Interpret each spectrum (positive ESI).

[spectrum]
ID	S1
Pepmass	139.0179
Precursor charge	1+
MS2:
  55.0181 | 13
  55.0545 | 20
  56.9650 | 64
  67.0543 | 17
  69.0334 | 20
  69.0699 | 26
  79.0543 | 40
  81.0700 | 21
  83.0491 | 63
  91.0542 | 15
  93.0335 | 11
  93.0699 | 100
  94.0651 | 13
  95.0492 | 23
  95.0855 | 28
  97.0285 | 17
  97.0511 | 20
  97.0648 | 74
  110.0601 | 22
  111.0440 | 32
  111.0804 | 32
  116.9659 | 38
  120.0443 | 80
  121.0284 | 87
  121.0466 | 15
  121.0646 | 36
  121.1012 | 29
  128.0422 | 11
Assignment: Reads as calcium adduct ion (CaC4H7N2O+). A better scan would help confirm this. Retention 264 s.

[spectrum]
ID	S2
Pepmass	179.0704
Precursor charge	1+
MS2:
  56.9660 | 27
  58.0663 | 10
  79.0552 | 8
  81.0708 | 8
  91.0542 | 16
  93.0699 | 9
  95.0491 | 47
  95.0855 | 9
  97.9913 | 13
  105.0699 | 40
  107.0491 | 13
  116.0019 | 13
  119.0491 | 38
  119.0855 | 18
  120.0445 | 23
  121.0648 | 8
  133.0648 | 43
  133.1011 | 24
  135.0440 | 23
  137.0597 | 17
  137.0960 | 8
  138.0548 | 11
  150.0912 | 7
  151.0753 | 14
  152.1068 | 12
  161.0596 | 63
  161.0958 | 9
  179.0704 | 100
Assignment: Mass differences fit H2O to 161.0596, CH2O2 to 133.0648, C2H4O2 to 119.0491, C2H2O3 to 105.0699. Assigned ions: 161.0596 C10H9O2+, 133.0648 C9H9O+, 105.0699 C8H9+, 95.0491 C6H7O+. C10H11O3+; most likely C10H10O3 as [M+H]+. No structure assigned. Retention 248 s.

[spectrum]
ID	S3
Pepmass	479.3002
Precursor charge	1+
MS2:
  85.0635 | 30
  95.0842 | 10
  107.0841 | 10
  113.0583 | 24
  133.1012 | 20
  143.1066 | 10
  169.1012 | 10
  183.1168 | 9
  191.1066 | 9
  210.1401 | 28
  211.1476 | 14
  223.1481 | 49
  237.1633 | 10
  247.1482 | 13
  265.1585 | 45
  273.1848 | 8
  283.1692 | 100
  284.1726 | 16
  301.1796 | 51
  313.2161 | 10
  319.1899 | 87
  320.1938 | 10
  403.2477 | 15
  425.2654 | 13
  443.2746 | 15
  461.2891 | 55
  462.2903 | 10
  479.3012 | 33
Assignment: Mass differences fit H2O to 461.2891. Fragment formulas: 461.2891 C27H41O6+, 319.1899 C19H27O4+. C27H43O7+; most likely C27H42O7 as [M+H]+. No structure assigned. Likely class: Steroids and steroid derivatives. Retention 284 s.

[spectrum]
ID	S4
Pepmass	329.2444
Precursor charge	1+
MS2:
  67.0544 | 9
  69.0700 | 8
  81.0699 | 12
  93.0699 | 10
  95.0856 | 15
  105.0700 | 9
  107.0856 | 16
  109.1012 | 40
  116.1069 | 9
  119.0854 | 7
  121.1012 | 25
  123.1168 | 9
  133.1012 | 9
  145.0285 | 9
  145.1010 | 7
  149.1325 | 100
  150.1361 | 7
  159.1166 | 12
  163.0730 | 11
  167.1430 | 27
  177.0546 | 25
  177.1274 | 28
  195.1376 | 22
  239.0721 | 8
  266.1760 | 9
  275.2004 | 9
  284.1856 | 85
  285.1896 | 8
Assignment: Tentative composition C20H34NaO2+. This spectrum alone may not be enough to confirm it. Retention 249 s.

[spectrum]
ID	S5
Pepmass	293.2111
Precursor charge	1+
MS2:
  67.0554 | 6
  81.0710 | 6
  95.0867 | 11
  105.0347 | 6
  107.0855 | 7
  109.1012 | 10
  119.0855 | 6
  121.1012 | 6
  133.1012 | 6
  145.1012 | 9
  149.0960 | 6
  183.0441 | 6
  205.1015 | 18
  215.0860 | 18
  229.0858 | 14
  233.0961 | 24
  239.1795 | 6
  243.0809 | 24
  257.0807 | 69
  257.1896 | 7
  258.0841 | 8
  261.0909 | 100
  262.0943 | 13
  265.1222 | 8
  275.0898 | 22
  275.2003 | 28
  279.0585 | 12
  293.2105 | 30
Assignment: Mass differences fit H2O to 275.2003. Fragments: 275.2003 C18H27O2+, 109.1012 C8H13+. Tentative composition C18H29O3+. Much of the strong signal is not assigned to this ion. Retention 268 s.

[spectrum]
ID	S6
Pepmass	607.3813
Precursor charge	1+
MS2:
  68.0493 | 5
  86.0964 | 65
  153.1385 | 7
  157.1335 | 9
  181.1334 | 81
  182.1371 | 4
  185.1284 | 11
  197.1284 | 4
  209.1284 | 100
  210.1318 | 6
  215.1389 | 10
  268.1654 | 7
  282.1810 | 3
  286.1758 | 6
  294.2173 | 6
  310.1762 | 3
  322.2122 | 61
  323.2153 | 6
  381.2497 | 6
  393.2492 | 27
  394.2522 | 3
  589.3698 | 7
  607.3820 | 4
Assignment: Tentative composition C30H51N6O7+. Retention 283 s.
Possible structures for C30H50N6O7 [M+H]+ (probability): 10% fusahexin, CC(C)CC1NC(=O)C(C)NC(=O)C(CC(C)C)NC(=O)C(CC(C)C)NC(=O)C2CCC3OC(C)C(NC1=O)C(=O)N32; 7% CCC(C)C1NC(=O)C2CC=CN2C(=O)C(C(C)O)NC(=O)C(CC(C)C)NC(=O)C(C)NC(=O)C(CC(C)C)NC1=O (in silico); 83% other

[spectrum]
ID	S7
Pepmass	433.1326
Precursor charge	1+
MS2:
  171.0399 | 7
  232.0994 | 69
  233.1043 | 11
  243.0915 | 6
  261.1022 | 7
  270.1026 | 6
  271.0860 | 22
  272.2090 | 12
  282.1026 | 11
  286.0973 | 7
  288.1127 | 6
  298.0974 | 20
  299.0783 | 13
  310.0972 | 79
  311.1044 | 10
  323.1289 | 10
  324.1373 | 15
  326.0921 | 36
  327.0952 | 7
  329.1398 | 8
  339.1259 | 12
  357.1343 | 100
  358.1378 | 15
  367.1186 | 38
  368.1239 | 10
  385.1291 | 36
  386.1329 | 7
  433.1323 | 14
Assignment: Mass differences fit CH4S to 385.1291. Main product ions: 367.1186 C22H15N4O2+, 357.1343 C21H17N4O2+, 326.0921 C20H12N3O2+, 310.0972 C20H12N3O+. C23H21N4O3S+; most likely C23H20N4O3S as [M+H]+. No structure assigned. Retention 280 s.

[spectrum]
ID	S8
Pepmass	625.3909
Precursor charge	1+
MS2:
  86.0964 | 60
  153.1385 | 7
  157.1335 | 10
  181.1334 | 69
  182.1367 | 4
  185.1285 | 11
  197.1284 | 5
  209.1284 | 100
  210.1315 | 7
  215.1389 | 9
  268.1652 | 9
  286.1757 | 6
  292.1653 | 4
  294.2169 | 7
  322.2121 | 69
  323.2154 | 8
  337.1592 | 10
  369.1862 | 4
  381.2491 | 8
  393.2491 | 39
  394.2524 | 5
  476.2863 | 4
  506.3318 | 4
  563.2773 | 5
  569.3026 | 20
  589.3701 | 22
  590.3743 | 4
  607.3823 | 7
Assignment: Mass differences fit 2 H2O to 589.3701. Fragments: 209.1284 C11H17N2O2+, 181.1334 C10H17N2O+. Tentative composition C30H53N6O8+. Retention 279 s.

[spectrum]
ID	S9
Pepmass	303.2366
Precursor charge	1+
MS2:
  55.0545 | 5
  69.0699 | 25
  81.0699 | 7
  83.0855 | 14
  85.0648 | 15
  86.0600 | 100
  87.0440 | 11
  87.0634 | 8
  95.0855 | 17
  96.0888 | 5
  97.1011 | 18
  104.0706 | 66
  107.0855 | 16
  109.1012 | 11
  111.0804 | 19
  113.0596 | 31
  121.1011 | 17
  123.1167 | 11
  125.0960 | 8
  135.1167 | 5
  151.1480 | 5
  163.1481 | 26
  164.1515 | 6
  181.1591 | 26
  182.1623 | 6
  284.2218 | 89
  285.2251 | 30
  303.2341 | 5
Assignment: Small ions: 97.1011 C7H13+, 86.0600 C4H8NO+, 69.0699 C5H9+. No formula scored well. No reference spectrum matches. Retention 256 s.

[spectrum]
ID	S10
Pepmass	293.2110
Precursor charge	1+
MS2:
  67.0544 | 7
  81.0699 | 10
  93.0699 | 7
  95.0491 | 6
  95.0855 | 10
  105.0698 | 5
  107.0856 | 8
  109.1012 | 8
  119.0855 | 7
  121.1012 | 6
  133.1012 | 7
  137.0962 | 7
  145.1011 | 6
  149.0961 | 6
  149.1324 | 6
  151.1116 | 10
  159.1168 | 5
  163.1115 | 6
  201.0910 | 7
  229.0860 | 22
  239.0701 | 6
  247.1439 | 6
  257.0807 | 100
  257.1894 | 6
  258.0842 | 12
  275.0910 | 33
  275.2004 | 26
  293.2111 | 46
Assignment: Mass differences fit H2O to 275.2004. The ion is C18H29O3+. Much of the strong signal is not assigned to this ion. Retention 285 s.

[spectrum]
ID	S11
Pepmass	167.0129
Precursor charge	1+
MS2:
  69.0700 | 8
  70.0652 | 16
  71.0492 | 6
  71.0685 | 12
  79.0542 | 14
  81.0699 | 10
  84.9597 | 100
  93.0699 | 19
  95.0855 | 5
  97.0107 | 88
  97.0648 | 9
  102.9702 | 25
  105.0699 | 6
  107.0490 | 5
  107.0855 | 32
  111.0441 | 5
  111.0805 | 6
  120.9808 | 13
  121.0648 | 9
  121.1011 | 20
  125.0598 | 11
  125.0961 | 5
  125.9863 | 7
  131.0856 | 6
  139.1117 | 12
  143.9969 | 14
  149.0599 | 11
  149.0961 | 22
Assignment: Likely inorganic or metal-containing ion. A better scan would help confirm this. Retention 268 s.

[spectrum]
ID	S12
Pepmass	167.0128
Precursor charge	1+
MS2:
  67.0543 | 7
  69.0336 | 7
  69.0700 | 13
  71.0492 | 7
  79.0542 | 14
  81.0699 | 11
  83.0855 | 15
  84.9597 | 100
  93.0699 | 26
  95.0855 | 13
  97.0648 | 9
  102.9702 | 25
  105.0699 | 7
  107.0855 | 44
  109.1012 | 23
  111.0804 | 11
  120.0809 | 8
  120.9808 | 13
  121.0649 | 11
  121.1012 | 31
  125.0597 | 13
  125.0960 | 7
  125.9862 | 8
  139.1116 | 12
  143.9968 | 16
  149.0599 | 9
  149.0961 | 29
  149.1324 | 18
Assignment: Reads as calcium adduct ion (CaC5H7N2O2+). A better scan would help confirm this. Retention 254 s.

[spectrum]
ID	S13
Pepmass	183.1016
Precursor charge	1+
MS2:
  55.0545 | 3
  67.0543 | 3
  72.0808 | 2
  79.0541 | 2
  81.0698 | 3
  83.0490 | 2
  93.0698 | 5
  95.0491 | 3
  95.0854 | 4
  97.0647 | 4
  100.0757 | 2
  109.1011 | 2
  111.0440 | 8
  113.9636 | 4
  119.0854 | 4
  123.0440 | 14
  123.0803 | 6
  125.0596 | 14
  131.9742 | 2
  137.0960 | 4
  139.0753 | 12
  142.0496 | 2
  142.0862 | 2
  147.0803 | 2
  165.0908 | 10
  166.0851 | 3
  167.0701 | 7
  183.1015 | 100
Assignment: Mass differences fit H2O to 165.0908, CH2O2 to 137.0960, C2H4O2 to 123.0803, CH2O2 + H2O to 119.0854. Peaks explained: 165.0908 C10H13O2+, 139.0753 C8H11O2+, 125.0596 C7H9O2+, 123.0440 C7H7O2+. C10H15O3+; most likely C10H14O3 as [M+H]+. No structure assigned. Retention 272 s.

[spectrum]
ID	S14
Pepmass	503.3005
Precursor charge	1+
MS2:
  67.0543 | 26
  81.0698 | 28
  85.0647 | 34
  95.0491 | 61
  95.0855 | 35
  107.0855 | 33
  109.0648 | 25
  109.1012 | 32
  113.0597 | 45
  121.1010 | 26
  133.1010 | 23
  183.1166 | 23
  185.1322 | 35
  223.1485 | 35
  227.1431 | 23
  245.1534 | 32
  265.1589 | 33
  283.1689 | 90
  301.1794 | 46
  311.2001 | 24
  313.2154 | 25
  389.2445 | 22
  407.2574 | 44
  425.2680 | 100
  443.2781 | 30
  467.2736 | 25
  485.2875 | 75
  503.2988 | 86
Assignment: The ion is C29H43O7+. A better scan would help confirm this. Retention 291 s.

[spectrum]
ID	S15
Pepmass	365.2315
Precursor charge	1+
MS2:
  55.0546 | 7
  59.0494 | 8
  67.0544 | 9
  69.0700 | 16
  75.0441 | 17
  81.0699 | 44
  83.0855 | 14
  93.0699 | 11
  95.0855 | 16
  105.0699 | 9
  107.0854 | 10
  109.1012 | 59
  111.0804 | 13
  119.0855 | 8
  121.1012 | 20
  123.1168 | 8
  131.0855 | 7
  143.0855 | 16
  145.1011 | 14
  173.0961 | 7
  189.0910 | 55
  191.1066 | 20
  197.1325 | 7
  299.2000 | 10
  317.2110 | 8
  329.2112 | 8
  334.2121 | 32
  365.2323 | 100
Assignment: Mass differences fit 2 H2O to 329.2112. C21H33O5+; most likely C21H32O5 as [M+H]+. No structure assigned. Retention 256 s.

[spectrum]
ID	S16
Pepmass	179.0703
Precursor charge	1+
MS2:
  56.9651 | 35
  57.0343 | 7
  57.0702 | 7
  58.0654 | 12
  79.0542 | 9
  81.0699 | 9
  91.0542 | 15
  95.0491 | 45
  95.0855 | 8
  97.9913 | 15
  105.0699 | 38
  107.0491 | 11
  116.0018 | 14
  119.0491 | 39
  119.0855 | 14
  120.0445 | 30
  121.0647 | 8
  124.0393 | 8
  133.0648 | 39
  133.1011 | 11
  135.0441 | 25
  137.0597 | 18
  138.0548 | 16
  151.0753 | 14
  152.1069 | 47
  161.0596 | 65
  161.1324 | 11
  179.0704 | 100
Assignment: Mass differences fit H2O to 161.0596, CH2O2 to 133.0648, C2H4O2 to 119.0491, C2H2O3 to 105.0699. Main product ions: 161.0596 C10H9O2+, 133.0648 C9H9O+, 119.0491 C8H7O+, 95.0491 C6H7O+. C10H11O3+; most likely C10H10O3 as [M+H]+. No structure assigned. Retention 282 s.

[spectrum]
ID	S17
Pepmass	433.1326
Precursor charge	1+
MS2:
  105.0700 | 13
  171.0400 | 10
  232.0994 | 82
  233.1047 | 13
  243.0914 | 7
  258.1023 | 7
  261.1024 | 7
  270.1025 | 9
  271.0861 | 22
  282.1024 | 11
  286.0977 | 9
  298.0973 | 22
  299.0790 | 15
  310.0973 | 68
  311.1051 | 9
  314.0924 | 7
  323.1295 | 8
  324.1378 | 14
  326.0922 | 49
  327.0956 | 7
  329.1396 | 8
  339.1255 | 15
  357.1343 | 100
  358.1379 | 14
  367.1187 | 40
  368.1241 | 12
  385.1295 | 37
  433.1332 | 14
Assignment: Mass differences fit CH4S to 385.1295. Fragments: 385.1295 C22H17N4O3+, 367.1187 C22H15N4O2+, 357.1343 C21H17N4O2+, 326.0922 C20H12N3O2+, 310.0973 C20H12N3O+, 298.0973 C19H12N3O+. C23H21N4O3S+; most likely C23H20N4O3S as [M+H]+. No structure assigned. Retention 250 s.

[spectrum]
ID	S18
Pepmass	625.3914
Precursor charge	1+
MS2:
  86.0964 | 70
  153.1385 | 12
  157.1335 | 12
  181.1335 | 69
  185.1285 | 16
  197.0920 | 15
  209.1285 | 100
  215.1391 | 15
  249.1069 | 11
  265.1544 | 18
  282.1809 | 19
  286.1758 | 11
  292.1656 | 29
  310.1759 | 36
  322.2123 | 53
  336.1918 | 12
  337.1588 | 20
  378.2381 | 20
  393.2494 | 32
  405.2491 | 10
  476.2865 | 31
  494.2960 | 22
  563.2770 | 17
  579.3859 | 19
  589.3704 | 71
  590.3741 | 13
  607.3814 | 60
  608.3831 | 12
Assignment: Mass differences fit H2O to 607.3814, 2 H2O to 589.3704, CH2O2 to 579.3859. C30H53N6O8+; most likely C30H52N6O8 as [M+H]+. No structure assigned. Retention 267 s.

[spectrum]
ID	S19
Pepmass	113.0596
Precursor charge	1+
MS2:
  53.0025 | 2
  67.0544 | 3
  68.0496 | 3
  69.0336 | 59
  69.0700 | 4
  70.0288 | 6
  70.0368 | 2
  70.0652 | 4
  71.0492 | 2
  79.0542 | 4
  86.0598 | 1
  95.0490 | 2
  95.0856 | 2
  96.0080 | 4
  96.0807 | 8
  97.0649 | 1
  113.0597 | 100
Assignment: Main product ions: 69.0700 C5H9+, 69.0336 C4H5O+, 67.0544 C5H7+. Tentatively (Hydroxyethyl)methacrylate, C=C(C)C(=O)OCCO (C6H10O3, [M+H-H2O]+). Retention 291 s.
Possible structures for C6H10O3 [M+H-H2O]+ (probability): 67% (Hydroxyethyl)methacrylate, C=C(C)C(=O)OCCO; 33% other

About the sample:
Sample origin: Alternaria
Instrument: Q Exactive
Preparation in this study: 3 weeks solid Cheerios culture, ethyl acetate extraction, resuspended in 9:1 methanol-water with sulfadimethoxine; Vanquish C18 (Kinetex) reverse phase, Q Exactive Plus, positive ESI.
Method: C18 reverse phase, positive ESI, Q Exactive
Time: 3 weeks
Extract: ethyl acetate
Material: fungal culture extract
Dataset: Chemical and Genetic Fungal Diversity
Repository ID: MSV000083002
